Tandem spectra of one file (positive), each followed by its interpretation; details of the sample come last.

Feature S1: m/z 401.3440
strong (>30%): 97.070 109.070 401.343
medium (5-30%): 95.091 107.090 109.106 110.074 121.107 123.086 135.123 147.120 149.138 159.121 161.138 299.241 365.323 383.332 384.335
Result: Ion C27H45O2+, likely [M+H]+ of C27H44O2; structure open. Some main peaks are unassigned, so the spectrum may be mixed. RT = 490 s

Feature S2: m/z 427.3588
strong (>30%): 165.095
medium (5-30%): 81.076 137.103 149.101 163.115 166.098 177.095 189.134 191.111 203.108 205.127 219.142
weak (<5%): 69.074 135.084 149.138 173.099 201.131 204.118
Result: Composition C29H47O2+; not identified further. A better scan would help confirm this. Some main peaks are unassigned, so the spectrum may be mixed. RT = 498 s

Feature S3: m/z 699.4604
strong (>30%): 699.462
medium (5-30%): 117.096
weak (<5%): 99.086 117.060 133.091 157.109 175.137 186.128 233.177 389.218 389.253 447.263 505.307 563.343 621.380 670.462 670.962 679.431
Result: Unknown. RT = 518 s

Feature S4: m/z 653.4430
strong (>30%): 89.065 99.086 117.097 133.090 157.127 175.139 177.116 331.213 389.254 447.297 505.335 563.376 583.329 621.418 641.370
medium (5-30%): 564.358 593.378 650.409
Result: Losses from the precursor: CH4O to 621.418. RT = 525 s

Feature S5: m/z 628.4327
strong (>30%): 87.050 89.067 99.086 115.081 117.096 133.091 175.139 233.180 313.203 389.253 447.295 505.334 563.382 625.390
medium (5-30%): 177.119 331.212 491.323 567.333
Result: Reads as siloxane background ion. A better scan would help confirm this. RT = 539 s

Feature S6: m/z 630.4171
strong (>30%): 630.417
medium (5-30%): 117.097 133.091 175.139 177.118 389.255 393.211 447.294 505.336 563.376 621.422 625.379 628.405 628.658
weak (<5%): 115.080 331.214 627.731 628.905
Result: Reads as siloxane background ion. A better scan would help confirm this. RT = 539 s

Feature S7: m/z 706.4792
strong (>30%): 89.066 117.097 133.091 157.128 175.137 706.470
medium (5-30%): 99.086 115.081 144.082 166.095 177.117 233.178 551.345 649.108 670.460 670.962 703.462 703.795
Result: Losses from the precursor: 2 H2O to 670.460. Fragments with one fitting formula: 144.082 C10H10N+. RT = 541 s

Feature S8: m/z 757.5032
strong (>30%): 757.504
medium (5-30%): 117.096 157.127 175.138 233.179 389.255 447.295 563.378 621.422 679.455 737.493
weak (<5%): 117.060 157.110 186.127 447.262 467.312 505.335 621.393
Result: Losses from the precursor: HF to 737.493, C6H6 to 679.455. RT = 541 s

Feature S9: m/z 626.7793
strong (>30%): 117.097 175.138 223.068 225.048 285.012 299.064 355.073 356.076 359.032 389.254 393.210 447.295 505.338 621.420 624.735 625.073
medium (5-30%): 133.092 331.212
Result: Reads as siloxane background ion. RT = 542 s

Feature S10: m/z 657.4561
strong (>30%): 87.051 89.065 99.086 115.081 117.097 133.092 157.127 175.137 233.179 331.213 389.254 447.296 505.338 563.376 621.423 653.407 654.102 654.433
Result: Ion formula probably C34H66NaO10+. The call may need more than this one scan. Some main peaks are unassigned, so the spectrum may be mixed. RT = 574 s

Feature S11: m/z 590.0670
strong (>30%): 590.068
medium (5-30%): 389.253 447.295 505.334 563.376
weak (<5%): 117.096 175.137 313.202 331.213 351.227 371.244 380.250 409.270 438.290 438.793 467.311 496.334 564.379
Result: Reads as inorganic or metal-containing ion. A better scan would help confirm this. RT = 605 s

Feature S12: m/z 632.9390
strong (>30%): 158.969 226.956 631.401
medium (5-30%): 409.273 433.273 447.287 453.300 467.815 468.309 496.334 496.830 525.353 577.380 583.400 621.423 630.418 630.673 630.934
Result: Reads as inorganic or metal-containing ion. A better scan would help confirm this. RT = 708 s

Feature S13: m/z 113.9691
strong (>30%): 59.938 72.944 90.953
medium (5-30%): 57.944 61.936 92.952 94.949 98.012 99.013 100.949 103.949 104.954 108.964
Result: Reads as inorganic or metal-containing ion. RT = 745 s

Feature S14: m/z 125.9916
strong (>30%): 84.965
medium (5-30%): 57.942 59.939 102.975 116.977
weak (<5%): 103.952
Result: Reads as inorganic or metal-containing ion. RT = 745 s

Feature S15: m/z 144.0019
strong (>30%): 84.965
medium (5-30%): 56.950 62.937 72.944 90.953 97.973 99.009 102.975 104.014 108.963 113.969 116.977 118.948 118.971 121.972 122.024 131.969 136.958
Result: Reads as inorganic or metal-containing ion. RT = 747 s

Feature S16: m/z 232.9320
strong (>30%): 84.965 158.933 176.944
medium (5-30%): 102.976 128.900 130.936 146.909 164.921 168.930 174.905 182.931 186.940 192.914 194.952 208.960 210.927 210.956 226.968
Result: Reads as inorganic or metal-containing ion. RT = 749 s

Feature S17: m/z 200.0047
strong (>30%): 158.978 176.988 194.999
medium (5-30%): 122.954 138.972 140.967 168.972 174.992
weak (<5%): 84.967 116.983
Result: Reads as inorganic or metal-containing ion. RT = 751 s

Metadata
Organism: Mus musculus
MS platform: impact
Sample: extract: 50% methanol; time: day 24 post-infection; latitude and longitude as deposited: 32.84 N, 117.26 W; method: LC-MS C18 positive ESI, maXis Impact; treatment: uninfected control; infection phase: post; material: feces; health: healthy
Repository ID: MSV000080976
